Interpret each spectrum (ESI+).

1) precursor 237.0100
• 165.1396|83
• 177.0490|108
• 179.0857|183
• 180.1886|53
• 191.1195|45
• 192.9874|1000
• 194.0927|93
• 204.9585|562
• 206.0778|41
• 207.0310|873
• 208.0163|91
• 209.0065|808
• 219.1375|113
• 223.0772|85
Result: Likely inorganic or metal-containing ion. A better scan would help confirm this. RT 12.0 min.

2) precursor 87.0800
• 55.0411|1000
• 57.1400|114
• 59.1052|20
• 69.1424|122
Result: Composition C5H11O+; not identified further. A better scan would help confirm this. Some main peaks are unassigned, so the spectrum may be mixed. RT 12.0 min.

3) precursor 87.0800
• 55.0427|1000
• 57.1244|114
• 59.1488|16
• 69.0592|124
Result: Ion formula probably C5H11O+. A better scan would help confirm this. Some main peaks are unassigned, so the spectrum may be mixed. RT 12.1 min.

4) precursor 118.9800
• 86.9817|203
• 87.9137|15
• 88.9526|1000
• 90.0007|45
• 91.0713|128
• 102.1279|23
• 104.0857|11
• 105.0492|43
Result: Likely inorganic or metal-containing ion. A better scan would help confirm this. RT 12.1 min.

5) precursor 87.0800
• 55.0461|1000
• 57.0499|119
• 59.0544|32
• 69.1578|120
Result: Ion formula probably C5H11O+. A better scan would help confirm this. Some main peaks are unassigned, so the spectrum may be mixed. RT 12.1 min.

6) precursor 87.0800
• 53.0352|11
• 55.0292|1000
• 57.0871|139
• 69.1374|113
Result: Composition C5H11O+; not identified further. A better scan would help confirm this. Some main peaks are unassigned, so the spectrum may be mixed. RT 12.1 min.

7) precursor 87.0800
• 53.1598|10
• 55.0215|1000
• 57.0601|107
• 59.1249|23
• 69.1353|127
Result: Ion formula probably C5H11O+. A better scan would help confirm this. Some main peaks are unassigned, so the spectrum may be mixed. RT 12.2 min.

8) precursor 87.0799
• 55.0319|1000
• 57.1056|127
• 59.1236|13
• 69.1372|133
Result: Composition C5H11O+; not identified further. A better scan would help confirm this. Some main peaks are unassigned, so the spectrum may be mixed. RT 12.2 min.

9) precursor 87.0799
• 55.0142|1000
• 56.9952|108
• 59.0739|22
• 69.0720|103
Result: Ion formula probably C5H11O+. A better scan would help confirm this. Some main peaks are unassigned, so the spectrum may be mixed. RT 12.4 min.

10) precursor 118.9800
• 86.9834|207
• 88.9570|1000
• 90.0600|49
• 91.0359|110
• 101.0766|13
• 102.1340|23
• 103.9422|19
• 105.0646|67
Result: Likely inorganic or metal-containing ion. A better scan would help confirm this. RT 12.5 min.

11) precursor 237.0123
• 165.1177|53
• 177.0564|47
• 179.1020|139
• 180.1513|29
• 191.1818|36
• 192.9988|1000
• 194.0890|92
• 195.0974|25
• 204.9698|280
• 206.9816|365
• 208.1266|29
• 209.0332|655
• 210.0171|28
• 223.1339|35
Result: Likely inorganic or metal-containing ion. A better scan would help confirm this. RT 12.6 min.

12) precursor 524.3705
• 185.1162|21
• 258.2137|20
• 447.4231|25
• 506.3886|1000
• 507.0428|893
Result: Ion formula probably C26H55NO7P+. A better scan would help confirm this. Some main peaks are unassigned, so the spectrum may be mixed. RT 12.8 min.

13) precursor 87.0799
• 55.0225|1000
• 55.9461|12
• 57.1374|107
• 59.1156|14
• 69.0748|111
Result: Ion formula probably C5H11O+. A better scan would help confirm this. Some main peaks are unassigned, so the spectrum may be mixed. RT 13.1 min.

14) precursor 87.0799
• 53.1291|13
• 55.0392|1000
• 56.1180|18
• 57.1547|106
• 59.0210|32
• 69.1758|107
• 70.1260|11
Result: Ion formula probably C5H11O+. A better scan would help confirm this. Some main peaks are unassigned, so the spectrum may be mixed. RT 13.2 min.

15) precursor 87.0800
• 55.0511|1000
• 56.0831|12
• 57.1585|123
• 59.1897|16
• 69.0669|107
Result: Composition C5H11O+; not identified further. A better scan would help confirm this. Some main peaks are unassigned, so the spectrum may be mixed. RT 13.2 min.

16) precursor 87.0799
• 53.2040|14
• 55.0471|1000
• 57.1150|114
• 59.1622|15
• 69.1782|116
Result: Ion formula probably C5H11O+. A better scan would help confirm this. Some main peaks are unassigned, so the spectrum may be mixed. RT 13.2 min.

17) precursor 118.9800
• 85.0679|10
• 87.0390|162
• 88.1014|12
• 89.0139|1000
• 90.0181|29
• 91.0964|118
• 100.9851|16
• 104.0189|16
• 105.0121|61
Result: Likely inorganic or metal-containing ion. A better scan would help confirm this. RT 13.2 min.

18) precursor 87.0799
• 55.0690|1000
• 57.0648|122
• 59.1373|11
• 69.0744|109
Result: Composition C5H11O+; not identified further. A better scan would help confirm this. Some main peaks are unassigned, so the spectrum may be mixed. RT 13.2 min.

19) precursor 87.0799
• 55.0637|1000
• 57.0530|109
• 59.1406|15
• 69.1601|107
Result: Ion formula probably C5H11O+. A better scan would help confirm this. Some main peaks are unassigned, so the spectrum may be mixed. RT 13.3 min.

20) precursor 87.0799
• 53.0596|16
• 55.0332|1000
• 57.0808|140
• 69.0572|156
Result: Ion formula probably C5H11O+. A better scan would help confirm this. Some main peaks are unassigned, so the spectrum may be mixed. RT 13.3 min.

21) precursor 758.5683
• 478.4009|441 (C26H57NO4P+)
• 479.4070|157
• 496.4048|1000
• 497.4047|341
• 498.4319|65
• 502.3978|795 (C28H57NO4P+)
• 503.3922|267
• 504.3875|102
• 519.3157|61
• 520.3661|205
• 521.3300|91
• 575.5535|290 (C35H76O3P+ (C7H5NO5 lost))
• 576.5480|130
• 700.6113|109
Result: Likely the lipid PC 34:2 (C42H80NO8P, [M+H]+). A better scan would help confirm this. RT 13.3 min.

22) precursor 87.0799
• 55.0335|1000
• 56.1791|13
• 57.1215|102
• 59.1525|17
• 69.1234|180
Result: Ion formula probably C5H11O+. A better scan would help confirm this. Some main peaks are unassigned, so the spectrum may be mixed. RT 13.3 min.

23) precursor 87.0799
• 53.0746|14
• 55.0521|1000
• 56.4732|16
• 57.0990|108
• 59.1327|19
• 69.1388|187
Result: Composition C5H11O+; not identified further. A better scan would help confirm this. Some main peaks are unassigned, so the spectrum may be mixed. RT 13.4 min.

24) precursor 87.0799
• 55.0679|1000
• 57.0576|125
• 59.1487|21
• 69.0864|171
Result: Ion formula probably C5H11O+. A better scan would help confirm this. Some main peaks are unassigned, so the spectrum may be mixed. RT 13.4 min.

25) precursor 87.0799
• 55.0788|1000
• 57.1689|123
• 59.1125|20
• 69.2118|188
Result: Ion formula probably C5H11O+. A better scan would help confirm this. Some main peaks are unassigned, so the spectrum may be mixed. RT 13.4 min.

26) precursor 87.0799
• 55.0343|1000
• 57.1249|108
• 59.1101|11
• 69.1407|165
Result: Ion formula probably C5H11O+. A better scan would help confirm this. Some main peaks are unassigned, so the spectrum may be mixed. RT 13.5 min.

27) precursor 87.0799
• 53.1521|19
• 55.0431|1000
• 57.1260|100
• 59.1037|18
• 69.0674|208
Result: Ion formula probably C5H11O+. A better scan would help confirm this. Some main peaks are unassigned, so the spectrum may be mixed. RT 13.5 min.

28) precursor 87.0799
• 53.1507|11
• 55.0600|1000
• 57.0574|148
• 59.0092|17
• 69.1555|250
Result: Composition C5H11O+; not identified further. A better scan would help confirm this. Some main peaks are unassigned, so the spectrum may be mixed. RT 13.5 min.

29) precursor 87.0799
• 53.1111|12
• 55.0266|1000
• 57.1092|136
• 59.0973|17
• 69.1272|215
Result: Ion formula probably C5H11O+. A better scan would help confirm this. Some main peaks are unassigned, so the spectrum may be mixed. RT 13.5 min.

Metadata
Organism or sample type: Homo sapiens
MS platform: LTQ Orbitrap Velos (Thermo Scientific)
Material: maternal plasma
Title: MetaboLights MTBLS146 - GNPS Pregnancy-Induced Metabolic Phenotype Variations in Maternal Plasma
Tags: Homo sapiens
Repository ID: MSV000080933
